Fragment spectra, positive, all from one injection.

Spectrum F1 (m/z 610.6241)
310.3093; 100 (C20H40NO+)
282.2783; 97 (C18H36NO+)
565.5654; 43 (C36H73N2O2+ (loss of C2H7N))
281.2941; 33 (C18H37N2+)
309.3253; 30 (C20H41N2+)
299.3050; 23 (C18H39N2O+)
327.3361; 20 (C20H43N2O+)
Call: Ion formula probably C38H80N3O2+. Another ion of the same compound would help confirm this. Elutes at 11.7 min.

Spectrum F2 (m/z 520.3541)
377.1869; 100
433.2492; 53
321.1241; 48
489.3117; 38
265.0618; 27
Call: Precursor loses CH5N to 489.3117. Tentative formulas, best first: C30H51NO4P+ 0.37. Elutes at 11.9 min.

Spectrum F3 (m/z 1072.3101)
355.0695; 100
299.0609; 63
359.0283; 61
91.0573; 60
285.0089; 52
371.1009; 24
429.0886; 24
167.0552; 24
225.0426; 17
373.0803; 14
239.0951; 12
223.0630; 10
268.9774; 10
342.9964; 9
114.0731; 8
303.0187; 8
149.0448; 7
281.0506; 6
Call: Reads as siloxane background ion. Elutes at 11.5 min.

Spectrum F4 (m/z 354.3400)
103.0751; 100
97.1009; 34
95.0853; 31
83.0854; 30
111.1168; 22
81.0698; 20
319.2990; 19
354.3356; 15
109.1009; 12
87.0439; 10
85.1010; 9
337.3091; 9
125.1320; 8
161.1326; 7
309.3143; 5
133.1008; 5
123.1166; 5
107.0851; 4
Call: No confident match or formula. Elutes at 11.2 min.

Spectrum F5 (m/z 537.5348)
282.2783; 100 (C18H36NO+)
281.2943; 29 (C18H37N2+)
299.3047; 22 (C18H39N2O+)
537.5349; 7 (C34H69N2O2+ (precursor))
Call: Likely N-[2-(hexadecanoylamino)ethyl]hexadecanamide, CCCCCCCCCCCCCCCC(=O)NCCNC(=O)CCCCCCCCCCCCCCC or a close isomer (C34H68N2O2, [M+H]+). Elutes at 11.4 min.
Structure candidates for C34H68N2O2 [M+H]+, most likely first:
N-[2-(hexadecanoylamino)ethyl]hexadecanamide, CCCCCCCCCCCCCCCC(=O)NCCNC(=O)CCCCCCCCCCCCCCC 0.73
2-hexyl-N-[2-(2-hexyldecanoylamino)ethyl]decanamide, CCCCCCCCC(CCCCCC)C(=O)NCCNC(=O)C(CCCCCC)CCCCCCCC 0.04
none of these 0.23

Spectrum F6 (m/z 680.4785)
495.2650; 100 (C30H40O4P+)
439.2026; 50 (C26H32O4P+)
607.3903; 47 (C38H56O4P+ (loss of C4H11N))
551.3278; 45 (C34H48O4P+)
663.4523; 31 (C42H64O4P+ (loss of NH3))
383.1403; 30 (C22H24O4P+)
327.0776; 13 (C18H16O4P+)
Call: Tentatively Tris(2,4-di-tert-butylphenyl)phosphate, CC(C)(C)c1ccc(OP(=O)(Oc2ccc(C(C)(C)C)cc2C(C)(C)C)Oc2ccc(C(C)(C)C)cc2C(C)(C)C)c(C(C)(C)C)c1 (C42H63O4P, [M+NH4]+). Elutes at 11.5 min.
Structure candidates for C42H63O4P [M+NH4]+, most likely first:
Tris(2,4-di-tert-butylphenyl)phosphate, CC(C)(C)c1ccc(OP(=O)(Oc2ccc(C(C)(C)C)cc2C(C)(C)C)Oc2ccc(C(C)(C)C)cc2C(C)(C)C)c(C(C)(C)C)c1 0.53
none of these 0.47

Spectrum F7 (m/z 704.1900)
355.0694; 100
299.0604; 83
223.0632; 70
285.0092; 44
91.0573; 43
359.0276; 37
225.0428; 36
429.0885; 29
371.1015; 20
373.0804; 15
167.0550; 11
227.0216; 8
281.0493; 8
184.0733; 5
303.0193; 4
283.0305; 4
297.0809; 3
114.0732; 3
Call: Reads as siloxane background ion. Elutes at 11.2 min.

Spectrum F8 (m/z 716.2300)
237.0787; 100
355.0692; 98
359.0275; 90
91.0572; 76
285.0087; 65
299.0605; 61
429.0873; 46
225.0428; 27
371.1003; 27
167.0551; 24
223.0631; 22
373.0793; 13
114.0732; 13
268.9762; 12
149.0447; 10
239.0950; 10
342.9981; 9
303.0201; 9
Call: Reads as siloxane background ion. Elutes at 11.1 min.

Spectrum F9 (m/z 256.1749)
89.0595; 100 (C4H9O2+)
239.1483; 76 (C10H23O6+ (loss of NH3))
133.0856; 71 (C6H13O3+)
177.1119; 12 (C8H17O4+ (loss of C2H9NO2))
151.0961; 6 (C6H15O4+)
195.1223; 5 (C8H19O5+ (loss of C2H7NO))
107.0699; 2
Call: Likely pentaethylene glycol, OCCOCCOCCOCCOCCO or a close isomer (C10H22O6, [M+NH4]+). Class: Organooxygen compounds. Elutes at 11.1 min.
Structure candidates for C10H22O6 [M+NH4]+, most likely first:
pentaethylene glycol, OCCOCCOCCOCCOCCO 0.46
none of these 0.54

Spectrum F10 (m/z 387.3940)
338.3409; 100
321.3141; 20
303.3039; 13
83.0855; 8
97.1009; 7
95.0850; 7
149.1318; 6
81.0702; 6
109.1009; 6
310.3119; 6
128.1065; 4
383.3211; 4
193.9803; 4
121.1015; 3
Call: Tentative formulas, best first: C23H51N2O2+ 0.57. If right, neutral C23H50N2O2, [M+H]+. If C23H51N2O2+: fragment formulas: 338.3409 C22H44NO+, 149.1318 C11H17+, 109.1009 C8H13+, 97.1009 C7H13+, 95.0850 C7H11+, 83.0855 C6H11+, 81.0702 C6H9+. Elutes at 11.1 min.

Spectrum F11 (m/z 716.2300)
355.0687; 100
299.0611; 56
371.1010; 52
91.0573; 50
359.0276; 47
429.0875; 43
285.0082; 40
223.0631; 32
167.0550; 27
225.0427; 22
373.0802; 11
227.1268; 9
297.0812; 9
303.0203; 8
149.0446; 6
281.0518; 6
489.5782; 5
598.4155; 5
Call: Reads as siloxane background ion. Elutes at 12.0 min.

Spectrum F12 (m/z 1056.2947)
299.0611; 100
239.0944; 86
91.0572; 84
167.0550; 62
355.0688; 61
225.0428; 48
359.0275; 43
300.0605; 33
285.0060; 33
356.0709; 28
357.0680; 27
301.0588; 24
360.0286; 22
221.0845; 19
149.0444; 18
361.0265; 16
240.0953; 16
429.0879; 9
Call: Reads as siloxane background ion. Elutes at 11.1 min.

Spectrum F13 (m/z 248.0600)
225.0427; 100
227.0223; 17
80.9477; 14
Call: Reads as siloxane background ion. Elutes at 11.2 min.

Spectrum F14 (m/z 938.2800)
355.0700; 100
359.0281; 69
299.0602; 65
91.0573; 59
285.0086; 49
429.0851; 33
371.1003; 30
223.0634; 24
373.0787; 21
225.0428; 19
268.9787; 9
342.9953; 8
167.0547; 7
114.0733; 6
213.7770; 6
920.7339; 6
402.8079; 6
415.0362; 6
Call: Reads as siloxane background ion. Elutes at 11.5 min.

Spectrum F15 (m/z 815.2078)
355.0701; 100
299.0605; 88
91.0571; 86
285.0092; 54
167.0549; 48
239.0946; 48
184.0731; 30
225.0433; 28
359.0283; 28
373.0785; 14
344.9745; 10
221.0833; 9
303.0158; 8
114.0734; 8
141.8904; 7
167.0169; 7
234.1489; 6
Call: Reads as siloxane background ion. Elutes at 11.6 min.

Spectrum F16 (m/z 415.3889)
338.3409; 100 (C22H44NO+ (loss of C2H7NO2))
321.3144; 17 (C22H41O+ (loss of C2H10N2O2))
303.3033; 12 (C22H39+)
97.1011; 10 (C7H13+)
83.0855; 9 (C6H11+)
95.0854; 7 (C7H11+)
111.1166; 6 (C8H15+)
149.1323; 6 (C11H17+)
135.1166; 6 (C10H15+)
81.0700; 6 (C6H9+)
109.1011; 5 (C8H13+)
121.1010; 4 (C9H13+)
123.1165; 4
163.1478; 4
114.0913; 3
100.0755; 3
128.1068; 3
111.0801; 3
Call: Ion formula probably C24H51N2O3+. Elutes at 11.4 min.

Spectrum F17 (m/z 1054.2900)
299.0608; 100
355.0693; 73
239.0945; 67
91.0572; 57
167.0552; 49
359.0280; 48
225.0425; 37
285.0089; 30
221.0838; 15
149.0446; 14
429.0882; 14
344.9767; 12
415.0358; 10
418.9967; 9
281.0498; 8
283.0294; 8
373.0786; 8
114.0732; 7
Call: Reads as siloxane background ion. Elutes at 12.0 min.

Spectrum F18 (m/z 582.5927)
282.2784; 100 (C18H36NO+)
281.2943; 32 (C18H37N2+)
299.3049; 21 (C18H39N2O+)
537.5343; 20 (C34H69N2O2+ (loss of C2H7N))
283.2621; 3
Call: Tentatively N-[2-(hexadecanoylamino)ethyl]octadecanamide, CCCCCCCCCCCCCCCCCC(=O)NCCNC(=O)CCCCCCCCCCCCCCC or a related isomer (C36H72N2O2, [M+NH4]+). Elutes at 11.4 min.
Structure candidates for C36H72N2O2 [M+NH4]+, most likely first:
N-[2-(hexadecanoylamino)ethyl]octadecanamide, CCCCCCCCCCCCCCCCCC(=O)NCCNC(=O)CCCCCCCCCCCCCCC 0.65
none of these 0.35

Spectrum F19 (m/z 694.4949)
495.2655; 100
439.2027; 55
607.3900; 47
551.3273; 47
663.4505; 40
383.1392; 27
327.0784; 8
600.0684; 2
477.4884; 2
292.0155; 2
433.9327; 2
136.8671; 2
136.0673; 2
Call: Precursor loses CH5N to 663.4505. Tentative formulas, best first: C43H69NO4P+ 0.18. Elutes at 11.5 min.

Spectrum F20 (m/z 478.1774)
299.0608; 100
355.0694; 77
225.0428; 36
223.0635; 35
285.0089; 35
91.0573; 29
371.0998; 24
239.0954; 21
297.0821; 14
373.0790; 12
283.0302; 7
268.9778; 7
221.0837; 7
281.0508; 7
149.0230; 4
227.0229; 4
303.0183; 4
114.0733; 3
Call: Reads as siloxane background ion. Elutes at 11.7 min.

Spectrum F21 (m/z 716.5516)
89.0596; 100 (C4H9O2+)
133.0857; 62 (C6H13O3+)
177.1117; 19 (C8H17O4+)
85.1011; 19 (C6H13+)
97.1012; 11 (C7H13+)
87.0441; 6 (C4H7O2+)
117.0907; 6 (C6H13O2+)
227.1268; 5 (C12H19O4+)
699.5270; 5 (C36H75O12+ (loss of NH3))
184.0735; 4
161.1173; 4 (C8H17O3+)
356.8563; 3
95.0851; 3
321.2542; 3
447.3438; 3
586.7552; 3
83.0856; 3
564.7948; 3
Call: Tentatively CCCCCCCCCCCCCCOCCOCCOCCOCCOCCOCCOCCOCCOCCOCCOCCO or a related isomer (C36H74O12, [M+NH4]+). Class: Organooxygen compounds. Elutes at 11.2 min.
Structure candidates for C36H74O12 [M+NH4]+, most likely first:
CCCCCCCCCCCCCCOCCOCCOCCOCCOCCOCCOCCOCCOCCOCCOCCO 0.68
none of these 0.32

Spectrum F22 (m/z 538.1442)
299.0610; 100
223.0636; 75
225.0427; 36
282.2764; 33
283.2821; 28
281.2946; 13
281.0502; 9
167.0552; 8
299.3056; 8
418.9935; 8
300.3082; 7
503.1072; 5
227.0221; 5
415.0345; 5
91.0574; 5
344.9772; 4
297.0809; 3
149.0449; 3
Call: Reads as siloxane background ion. Elutes at 11.8 min.

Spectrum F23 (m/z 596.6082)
310.3094; 100 (C20H40NO+)
282.2784; 97 (C18H36NO+)
565.5659; 40 (C36H73N2O2+ (loss of CH5N))
309.3256; 36 (C20H41N2+)
281.2943; 34 (C18H37N2+)
327.3361; 22 (C20H43N2O+)
299.3047; 21 (C18H39N2O+)
Call: Ion formula probably C37H78N3O2+. Elutes at 11.7 min.
Structure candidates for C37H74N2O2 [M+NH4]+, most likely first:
N-[2-(heptadecanoylamino)ethyl]octadecanamide, CCCCCCCCCCCCCCCCCC(=O)NCCNC(=O)CCCCCCCCCCCCCCCC 0.50
none of these 0.50

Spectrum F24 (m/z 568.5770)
282.2783; 100 (C18H36NO+)
281.2943; 35 (C18H37N2+)
299.3046; 26 (C18H39N2O+)
537.5342; 24 (C34H69N2O2+ (loss of CH5N))
Call: C35H74N3O2+; most likely C35H70N2O2 as [M+NH4]+. No structure assigned. Elutes at 11.3 min.
Structure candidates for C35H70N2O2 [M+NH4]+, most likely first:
N-[2-(hexadecanoylamino)ethyl]heptadecanamide, CCCCCCCCCCCCCCCCC(=O)NCCNC(=O)CCCCCCCCCCCCCCC 0.48
none of these 0.52

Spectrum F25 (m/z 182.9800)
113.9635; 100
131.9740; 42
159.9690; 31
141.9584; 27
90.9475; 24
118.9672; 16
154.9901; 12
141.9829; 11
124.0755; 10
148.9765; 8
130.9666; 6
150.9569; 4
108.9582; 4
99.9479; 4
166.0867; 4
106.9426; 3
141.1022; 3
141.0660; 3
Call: Reads as inorganic or metal-containing ion. Elutes at 11.4 min.
